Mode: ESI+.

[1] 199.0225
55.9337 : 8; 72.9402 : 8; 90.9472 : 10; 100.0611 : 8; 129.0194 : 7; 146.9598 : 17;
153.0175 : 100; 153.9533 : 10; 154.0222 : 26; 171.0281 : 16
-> Tentative composition C8H7O6+. Elutes at 3.2 min.
Assigned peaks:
153.0175 = C7H5O4+
171.0281 = C7H7O5+
Candidates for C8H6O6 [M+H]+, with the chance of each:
24% 4,4a,8,8a-tetrahydropyrano[4,3-c]pyran-1,3,5,7-tetrone, O=C1CC2C(=O)OC(=O)CC2C(=O)O1
3% 2,4,5-Trioxy-phenylglyoxylsaure, O=C(O)C(=O)c1cc(O)c(O)cc1O
73% other

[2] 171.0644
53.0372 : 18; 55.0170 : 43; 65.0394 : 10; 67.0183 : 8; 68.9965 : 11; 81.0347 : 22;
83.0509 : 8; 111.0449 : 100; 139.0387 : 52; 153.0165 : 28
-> The ion is C8H11O4+. This scan alone may not settle the call. Elutes at 3.3 min.

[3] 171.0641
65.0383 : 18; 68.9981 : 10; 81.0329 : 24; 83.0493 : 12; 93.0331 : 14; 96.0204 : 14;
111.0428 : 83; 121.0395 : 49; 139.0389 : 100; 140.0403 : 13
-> Ion C8H11O4+, likely [M+H]+ of C8H10O4; structure open. This scan alone may not settle the call. Elutes at 3.3 min.
Assigned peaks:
65.0383 = C5H5+
81.0329 = C5H5O+
83.0493 = C5H7O+
93.0331 = C6H5O+
96.0204 = C5H4O2+•
139.0389 = C7H7O3+

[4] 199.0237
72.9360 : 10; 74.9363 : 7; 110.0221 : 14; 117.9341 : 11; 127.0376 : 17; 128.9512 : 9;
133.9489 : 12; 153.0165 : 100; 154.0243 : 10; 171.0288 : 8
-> Tentative composition C8H7O6+. Elutes at 3.3 min.

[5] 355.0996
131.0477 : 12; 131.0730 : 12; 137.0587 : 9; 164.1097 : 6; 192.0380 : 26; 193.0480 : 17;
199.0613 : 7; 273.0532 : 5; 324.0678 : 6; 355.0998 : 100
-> Ion C14H20NaO9+, likely [M+Na]+ of C14H20O9; structure open. Likely class: Organooxygen compounds. This scan alone may not settle the call. Elutes at 3.3 min.
Assigned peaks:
137.0587 = C8H9O2+
192.0380 = C8H9NaO4+•
193.0480 = C10H9O4+
355.0998 = C14H20NaO9+ (precursor)
Candidates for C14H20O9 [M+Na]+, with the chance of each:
15% Leonuriside A, COc1cc(O)cc(OC)c1OC1OC(CO)C(O)C(O)C1O
9% Koaburaside, COc1cc(OC2OC(CO)C(O)C(O)C2O)cc(OC)c1O
76% other

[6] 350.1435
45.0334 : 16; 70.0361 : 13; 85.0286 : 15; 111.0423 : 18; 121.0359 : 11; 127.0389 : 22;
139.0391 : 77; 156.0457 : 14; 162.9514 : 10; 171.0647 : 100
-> [M+NH4]+ of C14H20O9; a weak lead is COc1ccc(O)c(OC2OC(CO)C(O)C(O)C2O)c1OC or something close to it. Likely class: Organooxygen compounds. Elutes at 3.3 min.
Assigned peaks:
45.0334 = C2H5O+
85.0286 = C4H5O2+
127.0389 = C6H7O3+
139.0391 = C7H7O3+
171.0647 = C8H11O4+
Candidates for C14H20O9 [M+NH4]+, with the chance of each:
23% Koaburaside, COc1cc(OC2OC(CO)C(O)C(O)C2O)cc(OC)c1O
10% Leonuriside A, COc1cc(O)cc(OC)c1OC1OC(CO)C(O)C(O)C1O
5% COc1ccc(O)c(OC2OC(CO)C(O)C(O)C2O)c1OC
62% other

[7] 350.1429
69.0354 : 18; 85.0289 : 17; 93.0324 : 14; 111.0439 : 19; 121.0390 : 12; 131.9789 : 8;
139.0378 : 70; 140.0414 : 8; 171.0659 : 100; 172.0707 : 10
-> The ion is C14H24NO9+. This scan alone may not settle the call. Elutes at 3.3 min.

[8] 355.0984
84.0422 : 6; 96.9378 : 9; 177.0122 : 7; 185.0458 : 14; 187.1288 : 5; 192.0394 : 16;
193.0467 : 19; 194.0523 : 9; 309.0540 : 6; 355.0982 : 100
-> The ion is C14H20NaO9+. This scan alone may not settle the call. Elutes at 3.3 min.

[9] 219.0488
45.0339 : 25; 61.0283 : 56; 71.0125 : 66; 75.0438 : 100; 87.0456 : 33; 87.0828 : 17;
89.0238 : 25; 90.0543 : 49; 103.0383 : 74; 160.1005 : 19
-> Tentative composition C8H11O7+. This scan alone may not settle the call. Elutes at 3.3 min.
Assigned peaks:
45.0339 = C2H5O+
61.0283 = C2H5O2+
71.0125 = C3H3O2+
75.0438 = C3H7O2+
89.0238 = C3H5O3+
103.0383 = C4H7O3+

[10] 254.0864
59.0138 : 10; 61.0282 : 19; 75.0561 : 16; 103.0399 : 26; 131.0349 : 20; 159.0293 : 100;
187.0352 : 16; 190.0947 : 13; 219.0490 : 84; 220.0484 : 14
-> Tentative composition C8H16NO8+. This scan alone may not settle the call. Elutes at 3.3 min.
Assigned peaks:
61.0282 = C2H5O2+
159.0293 = C6H7O5+
219.0490 = C8H11O7+

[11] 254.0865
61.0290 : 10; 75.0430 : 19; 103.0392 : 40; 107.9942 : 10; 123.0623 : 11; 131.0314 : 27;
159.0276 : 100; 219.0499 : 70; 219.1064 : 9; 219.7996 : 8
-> Tentative composition C8H16NO8+. This scan alone may not settle the call. Elutes at 3.4 min.
Assigned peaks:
61.0290 = C2H5O2+
75.0430 = C3H7O2+
103.0392 = C4H7O3+
159.0276 = C6H7O5+
219.0499 = C8H11O7+

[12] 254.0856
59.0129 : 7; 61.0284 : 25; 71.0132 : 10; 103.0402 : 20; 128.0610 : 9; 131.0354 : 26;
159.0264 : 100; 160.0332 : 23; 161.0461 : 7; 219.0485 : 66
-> Tentative composition C8H16NO8+. This scan alone may not settle the call. Elutes at 3.4 min.

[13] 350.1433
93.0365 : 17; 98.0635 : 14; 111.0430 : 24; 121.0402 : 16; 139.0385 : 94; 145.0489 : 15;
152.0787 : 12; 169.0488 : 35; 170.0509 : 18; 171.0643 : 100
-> Ion C14H24NO9+, likely [M+NH4]+ of C14H20O9; structure open. Elutes at 3.4 min.
Assigned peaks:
111.0430 = C6H7O2+
139.0385 = C7H7O3+
145.0489 = C6H9O4+
169.0488 = C8H9O4+
171.0643 = C8H11O4+
Candidates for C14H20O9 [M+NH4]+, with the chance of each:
31% Koaburaside, COc1cc(OC2OC(CO)C(O)C(O)C2O)cc(OC)c1O
7% COc1ccc(O)c(OC2OC(CO)C(O)C(O)C2O)c1OC
4% COc1cc(OC2OC(CO)C(O)C(O)C2O)cc(O)c1OC
58% other

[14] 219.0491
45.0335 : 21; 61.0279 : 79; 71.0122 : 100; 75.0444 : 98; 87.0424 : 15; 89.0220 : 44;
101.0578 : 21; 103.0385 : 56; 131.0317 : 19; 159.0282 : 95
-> Tentative composition C8H11O7+. This scan alone may not settle the call. Elutes at 3.4 min.
Assigned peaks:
45.0335 = C2H5O+
61.0279 = C2H5O2+
71.0122 = C3H3O2+
75.0444 = C3H7O2+
103.0385 = C4H7O3+
159.0282 = C6H7O5+

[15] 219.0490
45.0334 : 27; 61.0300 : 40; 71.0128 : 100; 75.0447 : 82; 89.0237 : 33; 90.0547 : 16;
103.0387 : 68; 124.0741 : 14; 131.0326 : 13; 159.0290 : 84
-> Ion C8H11O7+, likely [M+H]+ of C8H10O7; structure open. Elutes at 3.4 min.
Assigned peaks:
45.0334 = C2H5O+
71.0128 = C3H3O2+
75.0447 = C3H7O2+
89.0237 = C3H5O3+
103.0387 = C4H7O3+
131.0326 = C5H7O4+
159.0290 = C6H7O5+

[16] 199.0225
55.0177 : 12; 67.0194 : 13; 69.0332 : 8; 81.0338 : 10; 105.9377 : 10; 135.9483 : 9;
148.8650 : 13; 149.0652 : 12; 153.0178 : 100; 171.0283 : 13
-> Ion C8H7O6+, likely [M+H]+ of C8H6O6; structure open. Elutes at 3.5 min.
Assigned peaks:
55.0177 = C3H3O+
69.0332 = C4H5O+
81.0338 = C5H5O+
153.0178 = C7H5O4+
171.0283 = C7H7O5+

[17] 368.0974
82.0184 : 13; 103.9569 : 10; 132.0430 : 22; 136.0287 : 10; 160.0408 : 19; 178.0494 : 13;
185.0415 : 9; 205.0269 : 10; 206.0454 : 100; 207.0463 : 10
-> Tentative composition C16H18NO9+. This scan alone may not settle the call. Elutes at 3.8 min.
Assigned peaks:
178.0494 = C9H8NO3+
206.0454 = C10H8NO4+

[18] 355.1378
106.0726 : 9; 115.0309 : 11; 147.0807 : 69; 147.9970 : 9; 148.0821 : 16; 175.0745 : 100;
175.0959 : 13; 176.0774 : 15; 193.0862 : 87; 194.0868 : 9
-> Mass differences fit C6H10O5 to 193.0862, C6H12O6 to 175.0745. Formula: undetermined. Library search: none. Elutes at 4.2 min.

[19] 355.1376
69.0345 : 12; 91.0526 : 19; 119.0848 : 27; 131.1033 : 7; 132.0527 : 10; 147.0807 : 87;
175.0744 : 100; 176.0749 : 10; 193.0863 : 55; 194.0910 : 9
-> Ion C17H23O8+, likely [M+H]+ of C17H22O8; structure open. Elutes at 4.2 min.
Assigned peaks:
119.0848 = C9H11+
147.0807 = C10H11O+
175.0744 = C11H11O2+
193.0863 = C11H13O3+
Candidates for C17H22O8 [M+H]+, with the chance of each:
10% CC1CC(=O)c2c(O)cccc2C1OC1OC(CO)C(O)C(O)C1O
3% Cc1ccc(OC2OC(CO)C(O)C(O)C2O)c2c1CC(C)OC2=O (in silico)
87% other

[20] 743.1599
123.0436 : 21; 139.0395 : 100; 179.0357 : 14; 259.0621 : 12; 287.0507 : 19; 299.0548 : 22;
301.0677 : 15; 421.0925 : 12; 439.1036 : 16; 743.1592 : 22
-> Tentative composition C35H35O16S+. Elutes at 4.2 min.
Assigned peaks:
123.0436 = C7H7O2+
139.0395 = C7H7O3+
179.0357 = C6H11O4S+
259.0621 = C11H15O5S+
287.0507 = C19H11OS+
299.0548 = C16H11O6+
301.0677 = C20H13OS+
743.1592 = C35H35O16S+ (precursor)

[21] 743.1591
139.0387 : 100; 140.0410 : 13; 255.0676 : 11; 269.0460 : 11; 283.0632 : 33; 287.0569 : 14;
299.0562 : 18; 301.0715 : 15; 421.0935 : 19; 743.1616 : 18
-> Tentative composition C35H35O16S+. This scan alone may not settle the call. Elutes at 4.2 min.
Assigned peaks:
139.0387 = C7H7O3+
255.0676 = C12H15O4S+
269.0460 = C12H13O5S+
283.0632 = C13H15O5S+
287.0569 = C12H15O6S+
421.0935 = C20H21O8S+
743.1616 = C35H35O16S+ (precursor)

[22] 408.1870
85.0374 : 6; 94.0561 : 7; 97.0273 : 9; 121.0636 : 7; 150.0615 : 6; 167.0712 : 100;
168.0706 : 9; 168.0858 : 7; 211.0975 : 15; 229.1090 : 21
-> The ion is C17H30NO10+. This scan alone may not settle the call. Elutes at 4.2 min.

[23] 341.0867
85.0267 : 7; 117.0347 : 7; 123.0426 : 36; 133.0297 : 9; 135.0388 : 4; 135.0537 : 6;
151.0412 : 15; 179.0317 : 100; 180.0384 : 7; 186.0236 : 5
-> Tentative composition C15H17O9+. This scan alone may not settle the call. Some main peaks are unassigned, so the spectrum may be mixed. Elutes at 4.3 min.

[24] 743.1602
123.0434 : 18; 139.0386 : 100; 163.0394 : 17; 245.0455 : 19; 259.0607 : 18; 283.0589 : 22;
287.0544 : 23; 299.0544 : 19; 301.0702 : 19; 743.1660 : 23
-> Tentative composition C35H35O16S+. This scan alone may not settle the call. Elutes at 4.3 min.
Assigned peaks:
123.0434 = C7H7O2+
139.0386 = C7H7O3+
163.0394 = C9H7O3+
259.0607 = C14H11O5+
283.0589 = C16H11O5+
287.0544 = C15H11O6+
299.0544 = C16H11O6+
301.0702 = C16H13O6+
743.1660 = C35H35O16S+ (precursor)

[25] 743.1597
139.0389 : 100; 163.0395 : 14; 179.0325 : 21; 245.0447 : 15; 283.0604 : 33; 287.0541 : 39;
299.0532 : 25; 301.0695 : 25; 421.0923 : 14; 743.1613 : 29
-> Tentative composition C35H35O16S+. This scan alone may not settle the call. Elutes at 4.3 min.
Assigned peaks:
139.0389 = C7H7O3+
163.0395 = C9H7O3+
179.0325 = C9H7O4+
245.0447 = C13H9O5+
283.0604 = C16H11O5+
287.0541 = C15H11O6+
301.0695 = C16H13O6+
743.1613 = C35H35O16S+ (precursor)

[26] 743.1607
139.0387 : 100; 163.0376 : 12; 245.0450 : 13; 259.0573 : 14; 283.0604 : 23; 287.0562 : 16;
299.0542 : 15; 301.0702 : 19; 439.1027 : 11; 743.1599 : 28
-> Tentative composition C35H35O16S+. This scan alone may not settle the call. Elutes at 4.3 min.
Assigned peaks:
139.0387 = C7H7O3+
163.0376 = C9H7O3+
245.0450 = C13H9O5+
259.0573 = C18H11S+
283.0604 = C16H11O5+
299.0542 = C16H11O6+
301.0702 = C16H13O6+
743.1599 = C35H35O16S+ (precursor)

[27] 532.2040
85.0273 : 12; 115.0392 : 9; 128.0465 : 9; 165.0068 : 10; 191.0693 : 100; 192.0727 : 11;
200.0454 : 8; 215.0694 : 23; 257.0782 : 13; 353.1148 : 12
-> Ion C23H34NO13+, likely [M+NH4]+ of C23H30O13; structure open. Likely class: Organooxygen compounds. This scan alone may not settle the call. Elutes at 4.3 min.
Assigned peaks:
85.0273 = C4H5O2+
115.0392 = C5H7O3+
191.0693 = C11H11O3+
215.0694 = C13H11O3+

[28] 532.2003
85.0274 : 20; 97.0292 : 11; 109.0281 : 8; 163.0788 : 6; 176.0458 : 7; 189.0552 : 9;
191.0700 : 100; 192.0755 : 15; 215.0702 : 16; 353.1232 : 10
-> Ion C23H34NO13+, likely [M+NH4]+ of C23H30O13; structure open. Likely class: Organooxygen compounds. Elutes at 4.4 min.
Assigned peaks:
85.0274 = C4H5O2+
97.0292 = C5H5O2+
109.0281 = C6H5O2+
189.0552 = C11H9O3+
191.0700 = C11H11O3+
215.0702 = C13H11O3+
353.1232 = C17H21O8+

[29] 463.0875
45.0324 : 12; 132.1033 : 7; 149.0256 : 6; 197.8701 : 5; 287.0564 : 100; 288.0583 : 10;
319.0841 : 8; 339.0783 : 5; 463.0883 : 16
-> The ion is C21H19O12+. This scan alone may not settle the call. Elutes at 4.4 min.

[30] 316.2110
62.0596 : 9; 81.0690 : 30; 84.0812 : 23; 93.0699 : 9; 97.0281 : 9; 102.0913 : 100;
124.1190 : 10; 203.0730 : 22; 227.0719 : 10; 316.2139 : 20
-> Tentative composition C16H30NO5+. Elutes at 4.4 min.
Assigned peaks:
62.0596 = C2H8NO+
81.0690 = C6H9+
84.0812 = C5H10N+
93.0699 = C7H9+
97.0281 = C5H5O2+
102.0913 = C5H12NO+
316.2139 = C16H30NO5+ (precursor)
Candidates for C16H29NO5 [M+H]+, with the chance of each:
14% COC(=O)CCC(=O)OCCN1C(C)(C)CC(O)CC1(C)C
86% other

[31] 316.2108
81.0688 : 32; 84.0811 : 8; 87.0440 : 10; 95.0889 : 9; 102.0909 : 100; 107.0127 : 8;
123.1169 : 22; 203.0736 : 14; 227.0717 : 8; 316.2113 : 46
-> Ion C16H30NO5+, likely [M+H]+ of C16H29NO5; structure open. Elutes at 4.4 min.
Assigned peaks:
81.0688 = C6H9+
84.0811 = C5H10N+
87.0440 = C4H7O2+
102.0909 = C5H12NO+
123.1169 = C9H15+
316.2113 = C16H30NO5+ (precursor)
Candidates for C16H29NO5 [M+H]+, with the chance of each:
38% COC(=O)CCC(=O)OCCN1C(C)(C)CC(O)CC1(C)C
62% other

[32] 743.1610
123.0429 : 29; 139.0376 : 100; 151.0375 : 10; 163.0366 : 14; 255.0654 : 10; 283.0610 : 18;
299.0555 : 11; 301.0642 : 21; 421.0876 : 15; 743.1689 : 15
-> Tentative composition C35H35O16S+. This scan alone may not settle the call. Elutes at 4.4 min.

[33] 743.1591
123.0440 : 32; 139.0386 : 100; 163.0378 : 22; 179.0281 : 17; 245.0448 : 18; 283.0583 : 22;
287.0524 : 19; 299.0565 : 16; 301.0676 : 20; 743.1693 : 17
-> Tentative composition C35H35O16S+. This scan alone may not settle the call. Elutes at 4.4 min.
Assigned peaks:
123.0440 = C7H7O2+
139.0386 = C7H7O3+
163.0378 = C9H7O3+
245.0448 = C13H9O5+
287.0524 = C19H11OS+
299.0565 = C13H15O6S+
301.0676 = C20H13OS+
743.1693 = C35H35O16S+ (precursor)

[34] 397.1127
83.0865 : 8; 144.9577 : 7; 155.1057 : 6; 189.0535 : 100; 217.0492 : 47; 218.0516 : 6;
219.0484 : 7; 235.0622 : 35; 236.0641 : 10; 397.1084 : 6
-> Mass differences fit C6H10O5 to 235.0622, C6H12O6 to 217.0492. Formula: undetermined. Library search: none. Elutes at 4.5 min.

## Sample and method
Sample origin: Nepenthes x ventrata
Instrument: Bruker Daltonics maXis series
Method: concentrated injection, positive mode
Treatment: untreated (no prey)
Extract: polar (methanol buffer)
Time: 72 h
Material: leaf blade
Project: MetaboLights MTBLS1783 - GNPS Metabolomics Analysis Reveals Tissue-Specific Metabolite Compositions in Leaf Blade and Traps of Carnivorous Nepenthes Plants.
